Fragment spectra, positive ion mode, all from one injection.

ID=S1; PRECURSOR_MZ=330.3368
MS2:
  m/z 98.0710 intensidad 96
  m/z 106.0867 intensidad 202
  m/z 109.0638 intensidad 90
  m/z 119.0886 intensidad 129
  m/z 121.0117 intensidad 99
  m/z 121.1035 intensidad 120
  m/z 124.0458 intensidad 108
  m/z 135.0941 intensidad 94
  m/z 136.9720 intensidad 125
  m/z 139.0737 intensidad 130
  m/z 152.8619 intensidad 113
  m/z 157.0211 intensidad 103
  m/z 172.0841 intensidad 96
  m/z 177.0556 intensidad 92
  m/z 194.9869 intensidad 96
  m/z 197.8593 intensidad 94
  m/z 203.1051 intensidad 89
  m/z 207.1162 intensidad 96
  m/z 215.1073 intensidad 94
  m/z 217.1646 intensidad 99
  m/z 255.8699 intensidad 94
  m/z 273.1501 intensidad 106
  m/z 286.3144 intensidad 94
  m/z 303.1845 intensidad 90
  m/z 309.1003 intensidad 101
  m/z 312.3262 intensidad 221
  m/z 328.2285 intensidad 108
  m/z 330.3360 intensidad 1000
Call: Best ion formula, uncertain: C20H44NO2+. Observed at 137 s.

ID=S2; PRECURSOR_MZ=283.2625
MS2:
  m/z 91.0581 intensidad 212
  m/z 93.0697 intensidad 363 "C7H9+"
  m/z 95.0841 intensidad 781 "C7H11+"
  m/z 96.0861 intensidad 180
  m/z 97.0638 intensidad 443 "C6H9O+"
  m/z 97.1012 intensidad 489 "C7H13+"
  m/z 107.0846 intensidad 904 "C8H11+"
  m/z 109.1001 intensidad 688 "C8H13+"
  m/z 111.0803 intensidad 212 "C7H11O+"
  m/z 111.1155 intensidad 175 "C8H15+"
  m/z 121.1000 intensidad 796 "C9H13+"
  m/z 123.1141 intensidad 291
  m/z 125.0957 intensidad 247 "C8H13O+"
  m/z 125.1283 intensidad 165
  m/z 135.1159 intensidad 1000 "C10H15+"
  m/z 136.1154 intensidad 173
  m/z 137.1292 intensidad 224
  m/z 139.1118 intensidad 469 "C9H15O+"
  m/z 139.1367 intensidad 266
  m/z 149.1321 intensidad 675 "C11H17+"
  m/z 153.1254 intensidad 330
  m/z 163.1470 intensidad 626
  m/z 165.1570 intensidad 214
  m/z 167.1471 intensidad 157
  m/z 177.1634 intensidad 373
  m/z 178.1625 intensidad 216
  m/z 223.2058 intensidad 181 "C15H27O+ (loss of C3H8O)"
  m/z 247.2411 intensidad 230 "C18H31+ (loss of 2 H2O)"
Call: Ion C18H35O2+, likely [M+H]+ of C18H34O2; structure open. Observed at 158 s.

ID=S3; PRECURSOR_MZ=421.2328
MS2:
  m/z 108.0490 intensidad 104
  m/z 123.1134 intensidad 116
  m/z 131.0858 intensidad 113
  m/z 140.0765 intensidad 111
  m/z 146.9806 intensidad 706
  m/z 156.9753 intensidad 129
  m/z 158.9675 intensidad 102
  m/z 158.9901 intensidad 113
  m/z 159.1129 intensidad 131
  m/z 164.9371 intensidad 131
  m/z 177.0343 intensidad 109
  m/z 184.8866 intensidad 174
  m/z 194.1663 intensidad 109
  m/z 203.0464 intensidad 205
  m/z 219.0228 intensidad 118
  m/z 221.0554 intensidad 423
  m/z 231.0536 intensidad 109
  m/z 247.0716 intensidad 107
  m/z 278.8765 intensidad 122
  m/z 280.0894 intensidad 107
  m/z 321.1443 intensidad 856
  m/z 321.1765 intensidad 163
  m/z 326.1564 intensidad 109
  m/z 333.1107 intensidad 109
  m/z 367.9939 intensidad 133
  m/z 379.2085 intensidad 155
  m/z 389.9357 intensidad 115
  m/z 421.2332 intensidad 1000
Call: [M+Na]+ of C18H39O7P; best candidate, uncertain: Tri(butoxyethyl)phosphate, CCCCOCCOP(=O)(OCCOCCCC)OCCOCCCC. Observed at 631 s.

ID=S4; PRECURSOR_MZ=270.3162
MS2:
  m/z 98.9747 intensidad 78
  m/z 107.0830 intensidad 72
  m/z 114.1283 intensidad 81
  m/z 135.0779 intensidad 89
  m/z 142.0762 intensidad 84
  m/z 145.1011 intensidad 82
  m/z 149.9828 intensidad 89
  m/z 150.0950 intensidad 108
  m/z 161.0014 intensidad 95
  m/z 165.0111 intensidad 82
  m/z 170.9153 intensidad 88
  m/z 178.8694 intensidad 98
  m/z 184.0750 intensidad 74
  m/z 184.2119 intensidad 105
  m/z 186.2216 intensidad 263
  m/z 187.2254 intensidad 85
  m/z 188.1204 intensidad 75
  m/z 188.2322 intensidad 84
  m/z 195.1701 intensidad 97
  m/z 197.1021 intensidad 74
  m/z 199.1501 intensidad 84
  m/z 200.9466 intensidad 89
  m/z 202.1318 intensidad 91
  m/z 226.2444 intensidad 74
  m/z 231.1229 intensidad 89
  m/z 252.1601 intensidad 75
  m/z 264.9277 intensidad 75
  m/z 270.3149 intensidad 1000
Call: Best ion formula, uncertain: C18H40N+. Observed at 130 s.

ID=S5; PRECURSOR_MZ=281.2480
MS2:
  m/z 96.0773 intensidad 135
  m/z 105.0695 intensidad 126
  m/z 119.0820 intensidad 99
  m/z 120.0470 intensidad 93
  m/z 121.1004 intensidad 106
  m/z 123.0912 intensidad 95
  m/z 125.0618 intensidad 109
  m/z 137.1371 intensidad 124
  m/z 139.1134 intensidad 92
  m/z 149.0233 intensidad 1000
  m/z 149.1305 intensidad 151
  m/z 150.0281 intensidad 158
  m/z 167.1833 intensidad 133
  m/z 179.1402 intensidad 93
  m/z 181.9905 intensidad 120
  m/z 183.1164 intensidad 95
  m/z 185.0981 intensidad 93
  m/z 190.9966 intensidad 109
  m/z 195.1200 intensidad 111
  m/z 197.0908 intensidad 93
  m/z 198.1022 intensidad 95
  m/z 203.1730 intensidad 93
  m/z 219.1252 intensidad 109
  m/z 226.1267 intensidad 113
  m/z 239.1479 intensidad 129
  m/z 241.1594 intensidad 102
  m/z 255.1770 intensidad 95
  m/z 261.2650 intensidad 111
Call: Small ions: 139.1134 C9H15O+. No confident formula. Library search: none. Observed at 403 s.

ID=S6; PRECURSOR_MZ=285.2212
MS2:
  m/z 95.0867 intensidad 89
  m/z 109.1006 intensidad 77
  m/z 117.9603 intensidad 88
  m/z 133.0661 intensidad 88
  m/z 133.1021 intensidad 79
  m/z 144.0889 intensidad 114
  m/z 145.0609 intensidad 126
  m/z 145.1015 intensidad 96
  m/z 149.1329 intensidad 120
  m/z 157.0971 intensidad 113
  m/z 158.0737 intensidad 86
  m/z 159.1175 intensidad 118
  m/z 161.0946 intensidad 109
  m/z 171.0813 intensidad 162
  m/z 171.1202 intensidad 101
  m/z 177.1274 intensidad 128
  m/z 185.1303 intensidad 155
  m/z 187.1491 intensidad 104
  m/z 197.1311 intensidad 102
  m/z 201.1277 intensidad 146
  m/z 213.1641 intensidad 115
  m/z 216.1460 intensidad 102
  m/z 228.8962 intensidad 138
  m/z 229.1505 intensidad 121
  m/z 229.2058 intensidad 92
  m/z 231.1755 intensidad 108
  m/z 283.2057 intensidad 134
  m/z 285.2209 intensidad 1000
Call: Best ion formula, uncertain: C20H29O+. Observed at 175 s.

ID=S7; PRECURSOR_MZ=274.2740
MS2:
  m/z 68.8904 intensidad 19
  m/z 102.0913 intensidad 48 "C5H12NO+"
  m/z 106.0842 intensidad 68
  m/z 117.0000 intensidad 14
  m/z 132.9767 intensidad 13
  m/z 133.0983 intensidad 19
  m/z 143.0847 intensidad 13
  m/z 152.9440 intensidad 18
  m/z 163.1471 intensidad 15
  m/z 167.9165 intensidad 14
  m/z 185.0899 intensidad 17
  m/z 192.9077 intensidad 14
  m/z 195.9065 intensidad 13
  m/z 198.2309 intensidad 13
  m/z 205.0829 intensidad 13
  m/z 211.0622 intensidad 17
  m/z 212.2396 intensidad 17 "C14H30N+ (loss of C2H6O2)"
  m/z 228.2307 intensidad 14 "C14H30NO+ (loss of C2H6O)"
  m/z 229.1656 intensidad 13
  m/z 230.2441 intensidad 40
  m/z 234.9398 intensidad 15
  m/z 236.0288 intensidad 14
  m/z 246.9318 intensidad 13
  m/z 253.3006 intensidad 14
  m/z 256.2616 intensidad 261 "C16H34NO+ (loss of H2O)"
  m/z 257.2649 intensidad 30
  m/z 258.2620 intensidad 21
  m/z 274.2739 intensidad 1000 "precursor"
Call: Ion C16H36NO2+, likely [M+H]+ of C16H35NO2; structure open. Observed at 837 s.
Possible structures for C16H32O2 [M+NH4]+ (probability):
- Palmitic acid, CCCCCCCCCCCCCCCC(=O)O (0.12)
- something else (0.88)

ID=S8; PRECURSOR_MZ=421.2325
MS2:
  m/z 105.0695 intensidad 99 "C8H9+"
  m/z 116.9829 intensidad 89
  m/z 120.9700 intensidad 143 "C2H2O4P+"
  m/z 130.9696 intensidad 89
  m/z 141.0851 intensidad 86
  m/z 146.9813 intensidad 607 "C2H5NaO4P+"
  m/z 173.0066 intensidad 94
  m/z 184.8798 intensidad 86
  m/z 186.0133 intensidad 100
  m/z 195.1368 intensidad 108
  m/z 203.0395 intensidad 153
  m/z 215.0546 intensidad 87
  m/z 221.0546 intensidad 235 "C6H15NaO5P+"
  m/z 249.0636 intensidad 100
  m/z 285.1952 intensidad 92
  m/z 295.1941 intensidad 89
  m/z 302.8555 intensidad 114
  m/z 307.2228 intensidad 84
  m/z 309.1560 intensidad 87
  m/z 321.1438 intensidad 582 "C12H27NaO6P+"
  m/z 321.2387 intensidad 84
  m/z 322.1444 intensidad 130
  m/z 323.1634 intensidad 105 "C14H28O6P+ (loss of C4H11NaO)"
  m/z 359.2153 intensidad 94 "C15H36O7P+ (loss of C3H3Na)"
  m/z 365.1438 intensidad 103
  m/z 377.2385 intensidad 91 "C17H39NaO5P+ (loss of CO2)"
  m/z 419.2370 intensidad 84
  m/z 421.2321 intensidad 1000 "precursor"
Call: [M+Na]+ of C18H39O7P; best candidate, uncertain: Tri(butoxyethyl)phosphate, CCCCOCCOP(=O)(OCCOCCCC)OCCOCCCC. Class: Organic phosphoric acids and derivatives. Observed at 151 s.
Possible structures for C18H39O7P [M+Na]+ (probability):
- Tri(butoxyethyl)phosphate, CCCCOCCOP(=O)(OCCOCCCC)OCCOCCCC (0.67)
- something else (0.33)

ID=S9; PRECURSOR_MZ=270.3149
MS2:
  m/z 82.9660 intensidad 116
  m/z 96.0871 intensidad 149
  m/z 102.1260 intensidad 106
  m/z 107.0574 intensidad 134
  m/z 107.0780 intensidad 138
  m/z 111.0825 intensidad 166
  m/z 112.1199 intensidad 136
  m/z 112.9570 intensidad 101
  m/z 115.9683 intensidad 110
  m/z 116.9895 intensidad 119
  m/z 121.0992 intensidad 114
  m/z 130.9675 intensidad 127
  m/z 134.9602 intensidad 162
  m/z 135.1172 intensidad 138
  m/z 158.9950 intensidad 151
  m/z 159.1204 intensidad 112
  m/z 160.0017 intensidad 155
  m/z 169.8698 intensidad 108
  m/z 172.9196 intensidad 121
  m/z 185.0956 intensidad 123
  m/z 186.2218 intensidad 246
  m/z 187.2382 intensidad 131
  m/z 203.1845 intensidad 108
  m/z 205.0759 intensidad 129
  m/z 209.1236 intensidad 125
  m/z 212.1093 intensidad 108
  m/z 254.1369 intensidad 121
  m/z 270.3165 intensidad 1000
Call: Best ion formula, uncertain: C18H40N+. Much of the strong signal is not assigned to this ion. Observed at 611 s.

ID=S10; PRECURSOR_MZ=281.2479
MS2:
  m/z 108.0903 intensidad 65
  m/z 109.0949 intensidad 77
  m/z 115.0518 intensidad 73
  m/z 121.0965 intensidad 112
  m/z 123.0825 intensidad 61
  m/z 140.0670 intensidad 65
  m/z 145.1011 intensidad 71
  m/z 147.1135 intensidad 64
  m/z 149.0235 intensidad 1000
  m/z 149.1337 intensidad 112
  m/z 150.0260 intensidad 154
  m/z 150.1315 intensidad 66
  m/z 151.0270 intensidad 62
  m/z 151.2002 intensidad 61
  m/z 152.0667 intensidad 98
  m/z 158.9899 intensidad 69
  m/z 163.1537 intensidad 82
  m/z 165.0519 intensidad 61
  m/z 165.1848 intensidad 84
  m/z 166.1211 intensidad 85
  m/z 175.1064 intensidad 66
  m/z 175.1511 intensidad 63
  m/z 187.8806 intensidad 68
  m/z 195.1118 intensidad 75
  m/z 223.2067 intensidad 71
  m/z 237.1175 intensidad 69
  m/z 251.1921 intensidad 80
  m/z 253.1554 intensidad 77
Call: Best ion formula, uncertain: C18H33O2+. This scan alone may not settle the call. Much of the strong signal is not assigned to this ion. Observed at 642 s.

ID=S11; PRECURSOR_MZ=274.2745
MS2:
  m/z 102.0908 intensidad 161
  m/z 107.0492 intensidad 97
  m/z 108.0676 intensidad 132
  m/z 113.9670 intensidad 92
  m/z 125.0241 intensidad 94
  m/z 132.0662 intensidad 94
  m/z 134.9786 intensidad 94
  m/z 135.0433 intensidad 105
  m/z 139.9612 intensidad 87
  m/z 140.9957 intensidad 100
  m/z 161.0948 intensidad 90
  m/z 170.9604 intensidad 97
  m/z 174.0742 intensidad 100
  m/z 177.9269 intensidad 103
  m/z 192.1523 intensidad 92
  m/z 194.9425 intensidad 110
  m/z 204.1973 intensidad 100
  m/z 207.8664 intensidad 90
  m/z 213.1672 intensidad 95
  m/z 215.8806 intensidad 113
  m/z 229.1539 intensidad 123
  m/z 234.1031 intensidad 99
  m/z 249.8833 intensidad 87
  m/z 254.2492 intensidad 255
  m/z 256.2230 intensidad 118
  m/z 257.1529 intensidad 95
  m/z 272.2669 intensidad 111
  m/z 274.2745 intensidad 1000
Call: Best ion formula, uncertain: C16H36NO2+. Observed at 359 s.

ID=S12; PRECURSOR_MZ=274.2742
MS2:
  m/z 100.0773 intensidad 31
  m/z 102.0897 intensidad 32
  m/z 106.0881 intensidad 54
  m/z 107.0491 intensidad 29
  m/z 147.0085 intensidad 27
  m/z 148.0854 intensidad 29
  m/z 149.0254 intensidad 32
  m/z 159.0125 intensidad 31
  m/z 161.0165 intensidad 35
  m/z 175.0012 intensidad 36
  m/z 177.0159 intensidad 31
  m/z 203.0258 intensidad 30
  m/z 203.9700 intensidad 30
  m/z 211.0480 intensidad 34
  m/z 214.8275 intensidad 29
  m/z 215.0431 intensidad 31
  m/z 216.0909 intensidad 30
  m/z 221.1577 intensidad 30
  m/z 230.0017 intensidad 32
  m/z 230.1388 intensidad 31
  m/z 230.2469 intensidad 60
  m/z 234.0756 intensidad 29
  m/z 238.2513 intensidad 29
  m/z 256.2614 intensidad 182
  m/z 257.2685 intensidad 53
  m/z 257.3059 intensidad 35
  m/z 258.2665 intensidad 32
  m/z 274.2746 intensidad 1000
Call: Best ion formula, uncertain: C16H36NO2+. Observed at 596 s.

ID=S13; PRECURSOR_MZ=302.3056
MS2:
  m/z 48.0043 intensidad 17
  m/z 97.0657 intensidad 17 "C6H9O+"
  m/z 102.0902 intensidad 52 "C5H12NO+"
  m/z 103.0944 intensidad 21
  m/z 106.0846 intensidad 105 "C4H12NO2+"
  m/z 117.9632 intensidad 16
  m/z 127.0727 intensidad 16
  m/z 128.0088 intensidad 17
  m/z 151.0071 intensidad 18
  m/z 157.1032 intensidad 17
  m/z 158.9999 intensidad 17
  m/z 159.1177 intensidad 16
  m/z 161.8650 intensidad 17
  m/z 164.9300 intensidad 21
  m/z 193.1619 intensidad 17
  m/z 194.0331 intensidad 19
  m/z 207.1475 intensidad 21
  m/z 209.0515 intensidad 21
  m/z 213.8786 intensidad 19
  m/z 226.2592 intensidad 24
  m/z 234.0177 intensidad 19
  m/z 239.1141 intensidad 18
  m/z 258.2794 intensidad 35 "C16H36NO+ (loss of C2H4O)"
  m/z 259.1328 intensidad 17
  m/z 259.2837 intensidad 19
  m/z 284.2958 intensidad 192 "C18H38NO+ (loss of H2O)"
  m/z 285.2998 intensidad 43
  m/z 302.3052 intensidad 1000 "precursor"
Call: Best ion formula, uncertain: C18H40NO2+. Observed at 127 s.

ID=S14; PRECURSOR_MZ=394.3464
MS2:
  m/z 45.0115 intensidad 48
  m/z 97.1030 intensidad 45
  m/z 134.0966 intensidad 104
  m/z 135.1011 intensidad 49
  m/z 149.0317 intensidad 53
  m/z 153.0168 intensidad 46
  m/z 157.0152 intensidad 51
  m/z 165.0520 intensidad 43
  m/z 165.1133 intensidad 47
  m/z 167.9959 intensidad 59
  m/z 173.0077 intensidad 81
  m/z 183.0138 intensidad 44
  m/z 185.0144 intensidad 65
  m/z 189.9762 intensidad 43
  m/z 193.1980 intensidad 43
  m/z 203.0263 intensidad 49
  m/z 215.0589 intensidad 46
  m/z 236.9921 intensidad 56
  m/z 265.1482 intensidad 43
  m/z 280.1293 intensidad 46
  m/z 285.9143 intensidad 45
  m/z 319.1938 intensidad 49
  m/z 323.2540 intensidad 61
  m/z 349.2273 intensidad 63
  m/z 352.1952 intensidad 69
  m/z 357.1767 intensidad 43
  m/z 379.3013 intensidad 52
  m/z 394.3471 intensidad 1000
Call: Best ion formula, uncertain: C28H44N+. This scan alone may not settle the call. Observed at 1129 s.

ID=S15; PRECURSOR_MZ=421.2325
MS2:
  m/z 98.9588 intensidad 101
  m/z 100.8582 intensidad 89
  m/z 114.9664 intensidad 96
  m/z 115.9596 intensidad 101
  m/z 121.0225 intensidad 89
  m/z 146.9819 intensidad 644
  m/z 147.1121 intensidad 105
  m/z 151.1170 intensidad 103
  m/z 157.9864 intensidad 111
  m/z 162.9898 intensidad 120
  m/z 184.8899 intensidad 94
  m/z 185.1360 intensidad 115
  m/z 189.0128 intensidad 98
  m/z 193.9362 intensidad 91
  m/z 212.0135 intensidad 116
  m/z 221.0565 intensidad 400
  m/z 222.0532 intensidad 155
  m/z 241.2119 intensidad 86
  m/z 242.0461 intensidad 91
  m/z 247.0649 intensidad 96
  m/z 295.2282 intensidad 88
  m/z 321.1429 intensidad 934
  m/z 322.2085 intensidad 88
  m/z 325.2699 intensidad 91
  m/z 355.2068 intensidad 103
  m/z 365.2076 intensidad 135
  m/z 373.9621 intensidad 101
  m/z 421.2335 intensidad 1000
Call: [M+Na]+ of C18H39O7P; best candidate, uncertain: Tri(butoxyethyl)phosphate, CCCCOCCOP(=O)(OCCOCCCC)OCCOCCCC. Observed at 871 s.

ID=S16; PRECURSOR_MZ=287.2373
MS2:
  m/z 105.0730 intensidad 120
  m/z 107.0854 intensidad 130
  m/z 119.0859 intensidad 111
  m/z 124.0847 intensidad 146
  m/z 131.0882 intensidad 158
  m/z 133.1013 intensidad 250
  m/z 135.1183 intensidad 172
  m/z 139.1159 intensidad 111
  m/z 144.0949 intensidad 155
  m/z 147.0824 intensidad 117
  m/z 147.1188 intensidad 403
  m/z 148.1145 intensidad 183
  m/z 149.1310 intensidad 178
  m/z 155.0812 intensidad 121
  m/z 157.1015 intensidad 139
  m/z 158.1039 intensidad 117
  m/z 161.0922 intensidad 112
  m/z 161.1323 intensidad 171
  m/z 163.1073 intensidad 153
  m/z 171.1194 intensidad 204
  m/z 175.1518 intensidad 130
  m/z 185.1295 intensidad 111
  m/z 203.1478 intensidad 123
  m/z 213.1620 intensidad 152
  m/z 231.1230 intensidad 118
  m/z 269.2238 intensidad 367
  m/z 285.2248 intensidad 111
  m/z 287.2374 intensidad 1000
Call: Ion formula C20H31O+; adduct and structure open. Observed at 898 s.

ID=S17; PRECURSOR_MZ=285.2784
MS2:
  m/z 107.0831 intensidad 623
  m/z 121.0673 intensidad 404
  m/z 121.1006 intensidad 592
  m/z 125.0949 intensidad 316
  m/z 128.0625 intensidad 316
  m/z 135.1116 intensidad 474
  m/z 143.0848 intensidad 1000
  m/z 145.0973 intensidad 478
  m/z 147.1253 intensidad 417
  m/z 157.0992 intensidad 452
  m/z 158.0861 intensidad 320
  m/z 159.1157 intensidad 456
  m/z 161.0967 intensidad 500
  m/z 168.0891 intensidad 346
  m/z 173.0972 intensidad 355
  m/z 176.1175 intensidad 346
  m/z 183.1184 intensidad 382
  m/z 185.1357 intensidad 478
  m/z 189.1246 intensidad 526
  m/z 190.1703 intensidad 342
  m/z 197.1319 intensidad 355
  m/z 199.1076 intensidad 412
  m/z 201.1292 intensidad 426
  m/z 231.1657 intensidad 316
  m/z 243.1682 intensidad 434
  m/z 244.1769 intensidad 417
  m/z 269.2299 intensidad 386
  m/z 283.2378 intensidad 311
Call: Best ion formula, uncertain: C18H37O2+. Observed at 412 s.

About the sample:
Species: Homo sapiens
Acquired on: maXis
Study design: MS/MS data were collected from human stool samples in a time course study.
Material: stool
Method: maXis instrument, MS/MS
Project: Human Stool Study from Human Stool
